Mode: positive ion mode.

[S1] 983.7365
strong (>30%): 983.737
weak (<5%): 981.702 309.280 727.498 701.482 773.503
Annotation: Best ion formula, uncertain: C54H104NaO13+. Another ion of the same compound would help confirm this. Confidence 0.60. Retention time: 25.2 min.
Peaks: 309.280 C20H37O2+; 727.498 C38H72NaO11+; 773.503 C39H74NaO13+; 983.737 C54H104NaO13+ precursor

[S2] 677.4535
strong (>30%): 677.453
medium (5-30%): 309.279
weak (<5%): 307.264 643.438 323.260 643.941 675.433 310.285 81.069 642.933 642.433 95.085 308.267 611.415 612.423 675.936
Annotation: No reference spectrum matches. No formula scored well. Small ions: 95.085 C7H11+, 81.069 C6H9+. Retention time: 23.2 min.

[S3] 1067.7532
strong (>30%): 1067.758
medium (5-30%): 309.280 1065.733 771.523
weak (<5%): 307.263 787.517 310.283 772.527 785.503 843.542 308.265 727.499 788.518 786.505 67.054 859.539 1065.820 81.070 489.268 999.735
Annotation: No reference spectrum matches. No formula scored well. Small ions: 81.070 C6H9+, 67.054 C5H7+. Retention time: 23.0 min.

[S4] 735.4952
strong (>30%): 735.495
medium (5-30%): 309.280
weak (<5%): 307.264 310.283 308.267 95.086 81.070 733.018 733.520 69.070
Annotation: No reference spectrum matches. No formula scored well. Small ions: 95.086 C7H11+, 81.070 C6H9+, 69.070 C5H9+. Retention time: 25.1 min.

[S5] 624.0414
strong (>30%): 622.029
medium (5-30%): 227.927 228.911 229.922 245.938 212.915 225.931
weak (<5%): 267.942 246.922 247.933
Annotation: Reads as inorganic or metal-containing ion. Confidence 0.80. Retention time: 28.3 min.

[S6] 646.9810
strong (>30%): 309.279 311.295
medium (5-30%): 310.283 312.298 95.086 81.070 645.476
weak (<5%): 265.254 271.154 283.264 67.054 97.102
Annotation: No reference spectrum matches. No formula scored well. Small ions: 95.086 C7H11+, 81.070 C6H9+. Retention time: 27.3 min.

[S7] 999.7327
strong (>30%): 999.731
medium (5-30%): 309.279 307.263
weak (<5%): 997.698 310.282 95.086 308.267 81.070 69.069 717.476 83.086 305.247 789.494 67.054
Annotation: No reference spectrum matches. No formula scored well. Small ions: 95.086 C7H11+, 83.086 C6H11+, 81.070 C6H9+, 67.054 C5H7+. Retention time: 24.2 min.

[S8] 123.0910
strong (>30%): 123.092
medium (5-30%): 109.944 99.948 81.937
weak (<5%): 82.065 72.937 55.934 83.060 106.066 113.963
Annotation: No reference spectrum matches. No formula scored well. Small ions: 106.066 C7H8N+, 83.060 C4H7N2+, 82.065 C5H8N+. Retention time: 27.5 min.

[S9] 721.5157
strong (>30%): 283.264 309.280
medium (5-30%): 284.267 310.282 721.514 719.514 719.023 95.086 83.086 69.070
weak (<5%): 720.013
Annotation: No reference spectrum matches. No formula scored well. Small ions: 95.086 C7H11+, 83.086 C6H11+, 69.070 C5H9+. Retention time: 26.5 min.

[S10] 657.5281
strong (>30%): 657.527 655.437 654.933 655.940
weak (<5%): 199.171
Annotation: Reads as inorganic or metal-containing ion. Confidence 0.80. Retention time: 22.8 min.

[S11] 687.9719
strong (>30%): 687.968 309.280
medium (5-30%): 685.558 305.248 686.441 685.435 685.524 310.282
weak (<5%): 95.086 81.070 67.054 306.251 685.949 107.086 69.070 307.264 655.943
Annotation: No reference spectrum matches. No formula scored well. Small ions: 107.086 C8H11+, 81.070 C6H9+, 69.070 C5H9+, 67.054 C5H7+. Retention time: 24.0 min.

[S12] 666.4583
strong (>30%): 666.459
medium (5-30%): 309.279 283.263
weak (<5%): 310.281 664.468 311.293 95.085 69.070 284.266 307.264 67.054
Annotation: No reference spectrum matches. No formula scored well. Small ions: 95.085 C7H11+, 69.070 C5H9+, 67.054 C5H7+. Retention time: 26.0 min.

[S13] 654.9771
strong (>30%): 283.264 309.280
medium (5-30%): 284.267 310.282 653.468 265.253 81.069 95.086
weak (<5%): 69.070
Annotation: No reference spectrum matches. No formula scored well. Small ions: 95.086 C7H11+, 81.069 C6H9+. Retention time: 25.8 min.

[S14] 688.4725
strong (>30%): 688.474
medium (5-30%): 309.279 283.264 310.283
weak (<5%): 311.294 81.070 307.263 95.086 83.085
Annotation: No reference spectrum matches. Formula candidates: C47H62NO3+ (score 0.47, explains 87%). Small ions: 95.086 C7H11+, 83.085 C6H11+, 81.070 C6H9+. Retention time: 26.2 min.

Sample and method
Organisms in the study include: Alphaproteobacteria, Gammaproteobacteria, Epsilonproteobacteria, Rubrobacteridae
Acquired on: maXis
Extract: acetone extract of biomass
Material: bacterial cells
Method: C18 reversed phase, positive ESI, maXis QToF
Study: A metabolomics toolbox to assess and compare the metabolic potential of unexplored recalcitrant bacteria
Accession: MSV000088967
